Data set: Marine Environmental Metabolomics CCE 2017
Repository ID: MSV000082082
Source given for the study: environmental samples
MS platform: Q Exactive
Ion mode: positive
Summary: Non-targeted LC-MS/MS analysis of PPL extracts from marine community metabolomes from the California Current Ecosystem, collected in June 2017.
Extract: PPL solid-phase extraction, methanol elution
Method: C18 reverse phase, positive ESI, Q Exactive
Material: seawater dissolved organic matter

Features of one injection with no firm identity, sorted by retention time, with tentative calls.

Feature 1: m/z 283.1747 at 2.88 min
below 5%: 95.0493, 105.0701, 107.0702, 107.0856, 119.0860, 121.1012, 123.0805, 124.0757, 135.0801, 145.1015, 147.0916, 149.0601, 149.0965, 159.0805, 173.0965, 191.0706, 201.0910, 219.0658, 223.1087, 237.1232, 238.1083, 239.1509, 248.0918
5-30%: 163.0751, 177.0913, 177.1132, 191.1072, 192.1014, 219.1000, 220.0973, 251.1032, 265.1187, 265.1547, 266.1014
above 30% of base peak: 89.0598, 133.0861
Result: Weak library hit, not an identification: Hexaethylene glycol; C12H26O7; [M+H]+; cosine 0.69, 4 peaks. No confident formula. Small ions: 89.0598 C4H9O2+.

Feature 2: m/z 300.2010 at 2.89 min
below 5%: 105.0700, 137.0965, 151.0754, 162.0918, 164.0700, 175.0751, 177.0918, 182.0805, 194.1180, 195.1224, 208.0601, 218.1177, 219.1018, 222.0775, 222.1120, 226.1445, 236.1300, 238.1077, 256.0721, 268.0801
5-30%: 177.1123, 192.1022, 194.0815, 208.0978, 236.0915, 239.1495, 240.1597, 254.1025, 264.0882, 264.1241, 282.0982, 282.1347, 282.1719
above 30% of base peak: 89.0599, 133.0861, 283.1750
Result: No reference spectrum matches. No confident formula. Small ions: 89.0599 C4H9O2+.

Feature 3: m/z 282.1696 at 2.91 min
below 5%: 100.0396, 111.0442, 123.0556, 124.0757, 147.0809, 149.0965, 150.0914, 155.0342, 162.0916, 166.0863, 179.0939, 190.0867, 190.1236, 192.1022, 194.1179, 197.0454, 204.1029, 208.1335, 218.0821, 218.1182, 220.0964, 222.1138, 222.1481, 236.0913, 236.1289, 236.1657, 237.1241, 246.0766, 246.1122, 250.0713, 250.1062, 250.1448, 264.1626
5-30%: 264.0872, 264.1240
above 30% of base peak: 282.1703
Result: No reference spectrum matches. No confident formula. Small ions: 149.0965 C10H13O+, 100.0396 C4H6NO2+.

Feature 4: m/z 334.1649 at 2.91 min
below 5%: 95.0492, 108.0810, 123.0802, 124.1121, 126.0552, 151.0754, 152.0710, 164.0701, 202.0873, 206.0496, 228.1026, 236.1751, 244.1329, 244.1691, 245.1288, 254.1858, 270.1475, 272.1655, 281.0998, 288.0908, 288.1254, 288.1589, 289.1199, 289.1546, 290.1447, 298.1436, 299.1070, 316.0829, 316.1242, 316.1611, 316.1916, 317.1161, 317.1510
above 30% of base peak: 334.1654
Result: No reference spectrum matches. No confident formula. Small ions: 152.0710 C8H10NO2+, 126.0552 C6H8NO2+, 124.1121 C8H14N+, 108.0810 C7H10N+.

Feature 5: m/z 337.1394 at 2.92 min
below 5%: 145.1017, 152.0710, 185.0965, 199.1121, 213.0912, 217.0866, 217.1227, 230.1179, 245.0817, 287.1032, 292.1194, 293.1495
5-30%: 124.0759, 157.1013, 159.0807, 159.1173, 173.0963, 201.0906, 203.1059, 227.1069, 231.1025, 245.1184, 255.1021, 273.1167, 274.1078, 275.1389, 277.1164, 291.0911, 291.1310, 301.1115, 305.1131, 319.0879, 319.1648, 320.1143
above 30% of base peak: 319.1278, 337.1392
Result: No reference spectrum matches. No confident formula. Small ions: 152.0710 C8H10NO2+, 145.1017 C11H13+, 124.0759 C7H10NO+.

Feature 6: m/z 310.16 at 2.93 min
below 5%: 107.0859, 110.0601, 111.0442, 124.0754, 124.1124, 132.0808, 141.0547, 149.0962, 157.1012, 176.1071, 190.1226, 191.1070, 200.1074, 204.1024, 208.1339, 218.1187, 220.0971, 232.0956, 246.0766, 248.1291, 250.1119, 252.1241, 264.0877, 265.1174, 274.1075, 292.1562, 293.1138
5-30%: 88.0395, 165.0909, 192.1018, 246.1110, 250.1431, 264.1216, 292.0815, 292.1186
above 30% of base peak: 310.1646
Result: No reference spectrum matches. No confident formula. Small ions: 132.0808 C9H10N+, 124.1124 C8H14N+, 107.0859 C8H11+, 88.0395 C3H6NO2+.

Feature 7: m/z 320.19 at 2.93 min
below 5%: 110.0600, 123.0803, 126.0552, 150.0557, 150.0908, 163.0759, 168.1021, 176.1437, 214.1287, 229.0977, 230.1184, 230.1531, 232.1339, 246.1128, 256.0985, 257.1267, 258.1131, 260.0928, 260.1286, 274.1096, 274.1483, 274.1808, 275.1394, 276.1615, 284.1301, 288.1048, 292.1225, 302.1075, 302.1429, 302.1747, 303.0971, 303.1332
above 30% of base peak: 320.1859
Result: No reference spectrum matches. No confident formula.

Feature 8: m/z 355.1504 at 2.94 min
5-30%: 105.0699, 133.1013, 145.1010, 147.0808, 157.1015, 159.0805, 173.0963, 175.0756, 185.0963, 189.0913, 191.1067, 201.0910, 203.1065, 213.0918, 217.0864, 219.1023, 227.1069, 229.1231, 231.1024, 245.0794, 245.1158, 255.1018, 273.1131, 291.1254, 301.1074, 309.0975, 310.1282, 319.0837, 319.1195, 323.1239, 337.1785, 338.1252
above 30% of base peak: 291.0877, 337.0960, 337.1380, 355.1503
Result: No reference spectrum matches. No confident formula. Small ions: 145.1010 C11H13+, 133.1013 C10H13+, 105.0699 C8H9+.

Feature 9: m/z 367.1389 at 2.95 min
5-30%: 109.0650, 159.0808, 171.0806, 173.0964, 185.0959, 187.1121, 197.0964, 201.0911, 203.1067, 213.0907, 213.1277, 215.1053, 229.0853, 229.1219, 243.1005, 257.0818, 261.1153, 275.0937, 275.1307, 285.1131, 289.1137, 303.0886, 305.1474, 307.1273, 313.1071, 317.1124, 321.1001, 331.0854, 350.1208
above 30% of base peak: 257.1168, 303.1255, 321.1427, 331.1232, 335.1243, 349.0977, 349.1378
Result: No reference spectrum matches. No confident formula. Small ions: 109.0650 C7H9O+.

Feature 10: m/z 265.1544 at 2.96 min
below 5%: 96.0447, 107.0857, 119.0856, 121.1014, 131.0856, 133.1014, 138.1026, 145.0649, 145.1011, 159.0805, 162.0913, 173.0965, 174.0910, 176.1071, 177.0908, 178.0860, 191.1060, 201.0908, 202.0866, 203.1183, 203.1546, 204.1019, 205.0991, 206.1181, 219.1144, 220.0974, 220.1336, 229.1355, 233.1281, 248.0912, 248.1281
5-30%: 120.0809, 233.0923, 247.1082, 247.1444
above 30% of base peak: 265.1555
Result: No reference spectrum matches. No confident formula. Small ions: 145.1011 C11H13+, 133.1014 C10H13+, 131.0856 C10H11+, 121.1014 C9H13+, 120.0809 C8H10N+, 119.0856 C9H11+, 107.0857 C8H11+, 96.0447 C5H6NO+.

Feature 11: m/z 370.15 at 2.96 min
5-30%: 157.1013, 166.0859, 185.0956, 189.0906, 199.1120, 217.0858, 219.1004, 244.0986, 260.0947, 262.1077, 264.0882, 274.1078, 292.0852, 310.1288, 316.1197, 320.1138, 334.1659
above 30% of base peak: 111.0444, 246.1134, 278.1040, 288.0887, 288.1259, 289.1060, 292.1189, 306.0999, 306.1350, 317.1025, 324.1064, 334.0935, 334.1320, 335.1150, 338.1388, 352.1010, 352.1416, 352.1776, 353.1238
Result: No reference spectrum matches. No confident formula. Small ions: 111.0444 C6H7O2+.

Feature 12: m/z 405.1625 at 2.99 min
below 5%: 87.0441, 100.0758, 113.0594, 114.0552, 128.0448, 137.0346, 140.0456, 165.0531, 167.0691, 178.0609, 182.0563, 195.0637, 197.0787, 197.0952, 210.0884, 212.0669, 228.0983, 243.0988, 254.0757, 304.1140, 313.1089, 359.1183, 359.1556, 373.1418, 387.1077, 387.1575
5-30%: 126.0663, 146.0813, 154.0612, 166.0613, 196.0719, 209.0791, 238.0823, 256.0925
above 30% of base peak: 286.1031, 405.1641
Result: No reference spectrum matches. No confident formula. Small ions: 146.0813 C6H12NO3+.

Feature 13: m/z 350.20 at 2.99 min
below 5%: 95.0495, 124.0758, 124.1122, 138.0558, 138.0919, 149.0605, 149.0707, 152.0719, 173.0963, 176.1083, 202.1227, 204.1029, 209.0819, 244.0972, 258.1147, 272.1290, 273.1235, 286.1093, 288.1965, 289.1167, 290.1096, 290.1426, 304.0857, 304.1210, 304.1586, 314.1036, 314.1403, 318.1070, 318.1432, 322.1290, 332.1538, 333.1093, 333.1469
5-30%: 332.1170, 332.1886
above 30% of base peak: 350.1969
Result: Probably not a sample metabolite as such: calcium adduct ion, CaC15H35N2O2Cl+. (p = 0.55)

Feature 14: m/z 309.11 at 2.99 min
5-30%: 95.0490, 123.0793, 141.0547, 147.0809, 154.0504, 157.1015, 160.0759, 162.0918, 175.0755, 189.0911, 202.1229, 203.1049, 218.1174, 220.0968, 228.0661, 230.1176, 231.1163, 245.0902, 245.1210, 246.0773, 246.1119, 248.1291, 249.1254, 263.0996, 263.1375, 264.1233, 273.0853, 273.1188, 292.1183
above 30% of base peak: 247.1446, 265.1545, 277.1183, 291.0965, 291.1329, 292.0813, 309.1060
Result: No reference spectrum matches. No confident formula. Small ions: 154.0504 C7H8NO3+.

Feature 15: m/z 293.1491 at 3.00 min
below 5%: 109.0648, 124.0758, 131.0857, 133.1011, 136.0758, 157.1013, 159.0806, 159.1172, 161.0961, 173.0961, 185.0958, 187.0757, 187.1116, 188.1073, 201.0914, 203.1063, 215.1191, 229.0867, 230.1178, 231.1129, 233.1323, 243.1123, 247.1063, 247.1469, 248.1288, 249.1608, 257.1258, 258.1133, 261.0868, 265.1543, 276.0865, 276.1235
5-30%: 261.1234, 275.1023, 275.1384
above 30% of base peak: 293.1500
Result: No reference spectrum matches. No confident formula. Small ions: 159.1172 C12H15+, 133.1011 C10H13+, 131.0857 C10H11+.

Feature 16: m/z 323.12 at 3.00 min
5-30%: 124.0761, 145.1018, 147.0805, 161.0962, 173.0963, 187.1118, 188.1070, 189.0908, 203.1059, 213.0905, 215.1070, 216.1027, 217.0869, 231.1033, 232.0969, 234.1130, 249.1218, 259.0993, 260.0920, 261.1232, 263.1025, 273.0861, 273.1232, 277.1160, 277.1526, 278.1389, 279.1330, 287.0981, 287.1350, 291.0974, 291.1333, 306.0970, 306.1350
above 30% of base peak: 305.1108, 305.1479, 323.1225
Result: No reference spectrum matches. No confident formula. Small ions: 145.1018 C11H13+, 124.0761 C7H10NO+.
